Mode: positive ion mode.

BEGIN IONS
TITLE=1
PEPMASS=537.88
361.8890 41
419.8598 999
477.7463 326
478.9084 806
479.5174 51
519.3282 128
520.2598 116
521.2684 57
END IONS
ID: Reads as inorganic or metal-containing ion. RT 16.6 min.

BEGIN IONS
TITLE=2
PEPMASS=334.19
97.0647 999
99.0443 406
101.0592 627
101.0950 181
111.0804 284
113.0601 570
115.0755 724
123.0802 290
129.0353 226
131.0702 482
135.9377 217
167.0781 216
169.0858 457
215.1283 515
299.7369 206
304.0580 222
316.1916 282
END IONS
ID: Low-mass fragments fit 131.0702 C6H11O3+, 123.0802 C8H11O+, 115.0755 C6H11O2+, 113.0601 C6H9O2+, 111.0804 C7H11O+, 99.0443 C5H7O2+, 97.0647 C6H9O+. No formula scored well. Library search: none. RT 16.5 min.

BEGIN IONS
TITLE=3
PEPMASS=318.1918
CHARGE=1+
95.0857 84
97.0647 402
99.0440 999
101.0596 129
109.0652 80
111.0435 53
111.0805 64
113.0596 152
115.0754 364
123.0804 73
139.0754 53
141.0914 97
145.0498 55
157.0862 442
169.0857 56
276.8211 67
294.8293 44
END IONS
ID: Low-mass fragments fit 157.0862 C8H13O3+, 145.0498 C6H9O4+, 141.0914 C8H13O2+, 139.0754 C8H11O2+, 123.0804 C8H11O+, 115.0754 C6H11O2+, 113.0596 C6H9O2+, 111.0805 C7H11O+, 109.0652 C7H9O+, 101.0596 C5H9O2+, 99.0440 C5H7O2+, 97.0647 C6H9O+, 95.0857 C7H11+. No formula scored well. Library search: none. RT 16.7 min.

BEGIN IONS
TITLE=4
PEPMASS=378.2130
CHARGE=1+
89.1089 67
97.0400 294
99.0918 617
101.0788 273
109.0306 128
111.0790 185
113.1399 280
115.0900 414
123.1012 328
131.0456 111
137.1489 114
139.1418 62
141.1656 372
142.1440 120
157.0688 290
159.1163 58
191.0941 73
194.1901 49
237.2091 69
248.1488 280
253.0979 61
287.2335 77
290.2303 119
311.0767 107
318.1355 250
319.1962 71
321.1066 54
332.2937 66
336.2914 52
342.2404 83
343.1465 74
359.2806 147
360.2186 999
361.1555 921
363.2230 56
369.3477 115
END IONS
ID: Low-mass fragments fit 99.0918 C5H11N2+, 97.0400 C4H5N2O+. No formula scored well. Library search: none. RT 16.3 min.

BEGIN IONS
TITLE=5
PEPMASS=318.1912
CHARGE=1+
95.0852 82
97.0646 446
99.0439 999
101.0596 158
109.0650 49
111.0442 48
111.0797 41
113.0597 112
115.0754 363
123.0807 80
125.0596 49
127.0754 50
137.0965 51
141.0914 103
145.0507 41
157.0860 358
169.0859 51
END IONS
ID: Low-mass fragments fit 169.0859 C9H13O3+, 157.0860 C8H13O3+, 141.0914 C8H13O2+, 137.0965 C9H13O+, 123.0807 C8H11O+, 115.0754 C6H11O2+, 113.0597 C6H9O2+, 101.0596 C5H9O2+, 99.0439 C5H7O2+, 97.0646 C6H9O+, 95.0852 C7H11+. No formula scored well. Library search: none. RT 16.5 min.

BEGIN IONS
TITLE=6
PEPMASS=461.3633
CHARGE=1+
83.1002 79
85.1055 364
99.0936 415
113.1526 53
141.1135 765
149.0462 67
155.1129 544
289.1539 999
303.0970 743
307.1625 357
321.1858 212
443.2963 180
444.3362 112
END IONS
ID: Low-mass fragments fit 149.0462 C6H5N4O+, 141.1135 C6H13N4+. No formula scored well. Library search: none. RT 16.6 min.

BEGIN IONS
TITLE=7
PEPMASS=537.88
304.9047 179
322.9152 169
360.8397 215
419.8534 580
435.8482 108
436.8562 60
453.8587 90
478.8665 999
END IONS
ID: Reads as inorganic or metal-containing ion. RT 16.6 min.

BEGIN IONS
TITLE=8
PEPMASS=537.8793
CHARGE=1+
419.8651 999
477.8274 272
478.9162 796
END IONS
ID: Reads as inorganic or metal-containing ion. This scan alone may not settle the call. RT 16.8 min.

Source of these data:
Instrument: LTQ Velos ETD
Study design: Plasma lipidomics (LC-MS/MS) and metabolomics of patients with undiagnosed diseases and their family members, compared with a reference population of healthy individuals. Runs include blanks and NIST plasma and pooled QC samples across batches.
Method: LC-MS/MS lipidomics, positive mode
Run type: blank
Project: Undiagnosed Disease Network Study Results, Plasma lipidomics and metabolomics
